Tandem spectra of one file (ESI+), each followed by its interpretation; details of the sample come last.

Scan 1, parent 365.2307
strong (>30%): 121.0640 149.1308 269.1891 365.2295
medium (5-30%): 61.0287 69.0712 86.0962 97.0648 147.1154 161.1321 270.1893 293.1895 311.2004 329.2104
Low-mass fragments fit 161.1321 C12H17+, 86.0962 C5H12N+, 69.0712 C5H9+, 61.0287 C2H5O2+.

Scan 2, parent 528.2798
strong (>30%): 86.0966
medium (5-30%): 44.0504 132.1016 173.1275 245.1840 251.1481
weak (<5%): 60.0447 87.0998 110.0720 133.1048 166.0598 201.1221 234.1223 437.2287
Low-mass fragments fit 86.0966 C5H12N+, 44.0504 C2H6N+. Often a marker: 86.0966 (leucine or isoleucine immonium); isomers are possible.

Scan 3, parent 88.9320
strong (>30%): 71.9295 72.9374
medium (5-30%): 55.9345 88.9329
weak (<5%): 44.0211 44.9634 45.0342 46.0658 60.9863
Likely inorganic or metal-containing ion. (p = 0.80).

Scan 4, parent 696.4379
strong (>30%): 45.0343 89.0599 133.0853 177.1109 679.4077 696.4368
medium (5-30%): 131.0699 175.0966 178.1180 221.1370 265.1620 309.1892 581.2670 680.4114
Likely HO-PEG15-OH, OCCOCCOCCOCCOCCOCCOCCOCCOCCOCCOCCOCCOCCOCCOCCO (C30H62O16, [M+NH4]+). (p = 0.74).
Fragment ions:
45.0343 C2H5O+
89.0599 C4H9O2+
131.0699 C6H11O3+
133.0853 C6H13O3+
175.0966 C8H15O4+
177.1109 C8H17O4+
221.1370 C10H21O5+
265.1620 C12H25O6+
309.1892 C14H29O7+
679.4077 C30H63O16+ (loss of NH3)
696.4368 C30H66NO16+ precursor
Possible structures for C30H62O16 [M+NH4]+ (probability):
HO-PEG15-OH, OCCOCCOCCOCCOCCOCCOCCOCCOCCOCCOCCOCCOCCOCCOCCO (74%)
not listed (26%)

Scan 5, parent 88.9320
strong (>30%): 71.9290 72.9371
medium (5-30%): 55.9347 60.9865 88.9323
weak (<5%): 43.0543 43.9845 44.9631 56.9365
Likely inorganic or metal-containing ion. (p = 0.80).

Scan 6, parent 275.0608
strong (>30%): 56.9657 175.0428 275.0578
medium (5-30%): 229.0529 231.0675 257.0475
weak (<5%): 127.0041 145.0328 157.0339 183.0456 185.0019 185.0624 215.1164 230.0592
Reads as calcium adduct ion (CaC13H16N2Cl+). (p = 0.62).

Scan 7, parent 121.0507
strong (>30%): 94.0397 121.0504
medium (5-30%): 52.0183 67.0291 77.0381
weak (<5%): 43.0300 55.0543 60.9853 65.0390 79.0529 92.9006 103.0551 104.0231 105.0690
Likely Purine, c1ncc2nc[nH]c2n1 (C5H4N4, [M+H]+). (p = 0.84).
Fragment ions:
52.0183 C3H2N+ (loss of C2H3N3)
67.0291 C3H3N2+ (loss of C2H2N2)
94.0397 C4H4N3+ (loss of HCN)
121.0504 C5H5N4+ precursor
Possible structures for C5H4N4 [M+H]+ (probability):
Purine, c1ncc2nc[nH]c2n1 (84%)
not listed (16%)

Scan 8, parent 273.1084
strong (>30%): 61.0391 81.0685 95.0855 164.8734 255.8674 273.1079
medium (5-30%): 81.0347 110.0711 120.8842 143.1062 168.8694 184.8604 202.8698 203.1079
Low-mass fragments fit 95.0855 C7H11+, 81.0347 C5H5O+.

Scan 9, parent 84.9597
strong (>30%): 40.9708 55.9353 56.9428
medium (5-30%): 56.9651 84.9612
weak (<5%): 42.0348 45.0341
Likely inorganic or metal-containing ion. (p = 0.80).

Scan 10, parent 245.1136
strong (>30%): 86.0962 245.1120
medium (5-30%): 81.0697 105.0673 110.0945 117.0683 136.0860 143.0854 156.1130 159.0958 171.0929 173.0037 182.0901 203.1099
Low-mass fragments fit 86.0962 C5H12N+, 81.0697 C6H9+. Often a marker: 86.0962 (leucine or isoleucine immonium); isomers are possible.

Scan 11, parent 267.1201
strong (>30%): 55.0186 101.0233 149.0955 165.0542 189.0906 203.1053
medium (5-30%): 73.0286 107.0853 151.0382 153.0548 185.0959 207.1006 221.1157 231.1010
Ion formula probably C14H19O5+. (p = 0.79).
Fragment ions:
55.0186 C3H3O+
73.0286 C3H5O2+ (loss of C11H14O3)
101.0233 C4H5O3+ (loss of C10H14O2)
107.0853 C8H11+ (loss of C6H8O5)
149.0955 C10H13O+ (loss of C4H6O4)
151.0382 C8H7O3+ (loss of C6H12O2)
153.0548 C8H9O3+ (loss of C6H10O2)
165.0542 C9H9O3+ (loss of C5H10O2)
185.0959 C13H13O+ (loss of CH6O4)
189.0906 C12H13O2+ (loss of C2H6O3)
203.1053 C13H15O2+ (loss of CH2O2 + H2O)
207.1006 C12H15O3+ (loss of C2H4O2)
221.1157 C13H17O3+ (loss of CH2O2)
231.1010 C14H15O3+ (loss of 2 H2O)

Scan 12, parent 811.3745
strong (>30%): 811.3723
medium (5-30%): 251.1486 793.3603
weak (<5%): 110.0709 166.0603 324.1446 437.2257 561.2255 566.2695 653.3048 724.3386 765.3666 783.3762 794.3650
Neutral losses: H2O to 793.3603, CO to 783.3762.

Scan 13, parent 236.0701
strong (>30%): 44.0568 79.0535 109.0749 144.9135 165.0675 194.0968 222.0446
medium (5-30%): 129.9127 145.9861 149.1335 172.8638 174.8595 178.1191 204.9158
No annotation.

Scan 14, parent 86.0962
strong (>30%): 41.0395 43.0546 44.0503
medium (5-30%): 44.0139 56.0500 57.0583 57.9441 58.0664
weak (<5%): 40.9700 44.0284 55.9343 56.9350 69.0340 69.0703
Likely formula C5H11N ([M+H]+, ion C5H12N+). (p = 0.87).
Fragment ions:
41.0395 C3H5+ (loss of C2H7N)
43.0546 C3H7+ (loss of C2H5N)
44.0503 C2H6N+ (loss of C3H6)
56.0500 C3H6N+ (loss of C2H6)
58.0664 C3H8N+ (loss of C2H4)
69.0703 C5H9+ (loss of NH3)
Possible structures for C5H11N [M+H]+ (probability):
1-propylaziridine, CCCN1CC1 (5%)
3-methylbutan-1-imine, CC(C)CC=N (5%)
pentan-2-imine, CCCC(C)=N (4%)
not listed (86%)

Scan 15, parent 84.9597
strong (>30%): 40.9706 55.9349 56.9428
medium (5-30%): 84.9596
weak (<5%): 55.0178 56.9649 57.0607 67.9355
Likely inorganic or metal-containing ion. (p = 0.80).

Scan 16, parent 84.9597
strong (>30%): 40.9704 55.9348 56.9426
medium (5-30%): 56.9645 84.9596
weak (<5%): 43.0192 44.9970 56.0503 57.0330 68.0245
Likely inorganic or metal-containing ion. (p = 0.80).

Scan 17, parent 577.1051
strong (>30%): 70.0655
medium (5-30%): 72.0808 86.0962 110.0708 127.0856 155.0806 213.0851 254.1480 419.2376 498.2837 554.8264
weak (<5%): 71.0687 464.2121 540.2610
Low-mass fragments fit 86.0962 C5H12N+, 72.0808 C4H10N+, 70.0655 C4H8N+. Often a marker: 86.0962 (leucine or isoleucine immonium), 70.0655 (proline immonium); isomers are possible.

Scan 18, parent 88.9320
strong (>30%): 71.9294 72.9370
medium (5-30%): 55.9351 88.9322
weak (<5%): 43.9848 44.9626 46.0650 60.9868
Likely inorganic or metal-containing ion. (p = 0.80).

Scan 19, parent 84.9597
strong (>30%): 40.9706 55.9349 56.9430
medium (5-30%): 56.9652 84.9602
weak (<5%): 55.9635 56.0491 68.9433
Likely inorganic or metal-containing ion. (p = 0.80).

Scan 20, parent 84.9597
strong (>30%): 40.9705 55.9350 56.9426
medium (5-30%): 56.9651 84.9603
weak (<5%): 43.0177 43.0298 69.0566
Likely inorganic or metal-containing ion. (p = 0.80).

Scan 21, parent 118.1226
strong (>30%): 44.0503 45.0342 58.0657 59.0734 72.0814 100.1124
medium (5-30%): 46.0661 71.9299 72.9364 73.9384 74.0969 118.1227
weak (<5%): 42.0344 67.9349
Likely N,N-Diethylethanolamine, CCN(CC)CCO (C6H15NO, [M+H]+). (p = 0.79).
Fragment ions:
42.0344 C2H4N+ (loss of C4H12O)
44.0503 C2H6N+ (loss of C4H10O)
45.0342 C2H5O+ (loss of C4H11N)
46.0661 C2H8N+ (loss of C4H8O)
58.0657 C3H8N+ (loss of C3H8O)
72.0814 C4H10N+ (loss of C2H6O)
74.0969 C4H12N+ (loss of C2H4O)
100.1124 C6H14N+ (loss of H2O)
118.1227 C6H16NO+ precursor
Possible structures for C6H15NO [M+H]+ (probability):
N,N-Diethylethanolamine, CCN(CC)CCO (79%)
not listed (21%)

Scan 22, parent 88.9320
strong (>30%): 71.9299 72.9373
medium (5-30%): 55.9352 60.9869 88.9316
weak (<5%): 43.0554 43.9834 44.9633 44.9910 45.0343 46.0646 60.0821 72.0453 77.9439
Likely inorganic or metal-containing ion. (p = 0.80).

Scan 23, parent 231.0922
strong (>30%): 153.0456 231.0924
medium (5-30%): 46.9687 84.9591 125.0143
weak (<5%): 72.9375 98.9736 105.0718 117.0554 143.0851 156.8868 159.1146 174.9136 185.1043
Tentatively Ethyldiphenylphosphine oxide, CCP(=O)(c1ccccc1)c1ccccc1 (C14H15OP, [M+H]+). Class: Benzene and substituted derivatives. (p = 0.66).
Fragment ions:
46.9687 OP+ (loss of C14H16)
125.0143 C6H6OP+ (loss of C8H10)
153.0456 C8H10OP+ (loss of C6H6)
231.0924 C14H16OP+ precursor
Possible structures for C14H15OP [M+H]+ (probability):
Ethyldiphenylphosphine oxide, CCP(=O)(c1ccccc1)c1ccccc1 (66%)
CCc1ccccc1[PH](=O)c1ccccc1 (in silico) (3%)
not listed (31%)

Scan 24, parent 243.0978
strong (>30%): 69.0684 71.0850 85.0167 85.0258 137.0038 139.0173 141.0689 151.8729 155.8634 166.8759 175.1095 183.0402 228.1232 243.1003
Likely formula C13H16O3 ([M+Na]+, ion C13H16NaO3+). This ion alone may not settle the call. (p = 0.86).
Fragment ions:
69.0684 C5H9+ (loss of C8H7NaO3)
71.0850 C5H11+ (loss of C8H5NaO3)
85.0258 C2H6NaO2+ (loss of C11H10O)
141.0689 C11H9+ (loss of C2H7NaO3)
183.0402 C10H8NaO2+ (loss of C3H8O)
243.1003 C13H16NaO3+ precursor

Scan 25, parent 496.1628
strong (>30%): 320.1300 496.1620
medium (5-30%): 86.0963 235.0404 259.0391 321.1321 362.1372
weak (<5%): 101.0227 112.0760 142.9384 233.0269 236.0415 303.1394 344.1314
Neutral losses: C6H8O6 to 320.1300. Low-mass fragments fit 86.0963 C5H12N+. Candidate ion formulas, none certain: C23H30NO9S+ (94% of fragment height).

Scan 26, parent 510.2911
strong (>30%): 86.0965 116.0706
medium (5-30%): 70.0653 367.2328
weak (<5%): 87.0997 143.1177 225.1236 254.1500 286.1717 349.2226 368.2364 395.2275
Likely formula C24H39N5O7 ([M+H]+, ion C24H40N5O7+). (p = 0.83).
Fragment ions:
70.0653 C4H8N+
86.0965 C5H12N+
116.0706 C5H10NO2+
143.1177 C7H15N2O+
367.2328 C18H31N4O4+ (loss of C6H9NO3)
395.2275 C19H31N4O5+ (loss of C5H9NO2)

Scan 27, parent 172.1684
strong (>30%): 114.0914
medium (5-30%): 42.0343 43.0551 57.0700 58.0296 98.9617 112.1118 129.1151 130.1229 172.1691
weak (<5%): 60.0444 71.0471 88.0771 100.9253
Tentatively WS-23, CNC(=O)C(C)(C(C)C)C(C)C (C10H21NO, [M+H]+). (p = 0.65).
Fragment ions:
42.0343 C2H4N+ (loss of C8H18O)
43.0551 C3H7+ (loss of C7H15NO)
57.0700 C4H9+ (loss of C6H13NO)
58.0296 C2H4NO+ (loss of C8H18)
112.1118 C7H14N+ (loss of C3H8O)
114.0914 C6H12NO+ (loss of C4H10)
130.1229 C7H16NO+ (loss of C3H6)
172.1691 C10H22NO+ precursor
Possible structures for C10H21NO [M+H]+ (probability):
WS-23, CNC(=O)C(C)(C(C)C)C(C)C (65%)
CCC(CC)(C(=O)NC)C(C)C (in silico) (3%)
not listed (32%)

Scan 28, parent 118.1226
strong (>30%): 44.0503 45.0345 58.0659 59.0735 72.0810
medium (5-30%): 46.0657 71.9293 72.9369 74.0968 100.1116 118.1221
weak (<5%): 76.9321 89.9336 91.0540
Likely N,N-Diethylethanolamine, CCN(CC)CCO (C6H15NO, [M+H]+). (p = 0.79).
Fragment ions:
44.0503 C2H6N+ (loss of C4H10O)
45.0345 C2H5O+ (loss of C4H11N)
46.0657 C2H8N+ (loss of C4H8O)
58.0659 C3H8N+ (loss of C3H8O)
72.0810 C4H10N+ (loss of C2H6O)
74.0968 C4H12N+ (loss of C2H4O)
100.1116 C6H14N+ (loss of H2O)
118.1221 C6H16NO+ precursor
Possible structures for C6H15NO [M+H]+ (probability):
N,N-Diethylethanolamine, CCN(CC)CCO (79%)
not listed (21%)

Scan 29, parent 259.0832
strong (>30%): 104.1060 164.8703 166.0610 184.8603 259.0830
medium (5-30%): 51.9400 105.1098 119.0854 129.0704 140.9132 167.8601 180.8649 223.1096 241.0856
Low-mass fragments fit 129.0704 C10H9+, 119.0854 C9H11+, 104.1060 C5H14NO+. Often a marker: 104.1060 (choline); isomers are possible.

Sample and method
Organism: Homo sapiens
Mass spectrometer: 6545 Q-TOF LC/MS
Study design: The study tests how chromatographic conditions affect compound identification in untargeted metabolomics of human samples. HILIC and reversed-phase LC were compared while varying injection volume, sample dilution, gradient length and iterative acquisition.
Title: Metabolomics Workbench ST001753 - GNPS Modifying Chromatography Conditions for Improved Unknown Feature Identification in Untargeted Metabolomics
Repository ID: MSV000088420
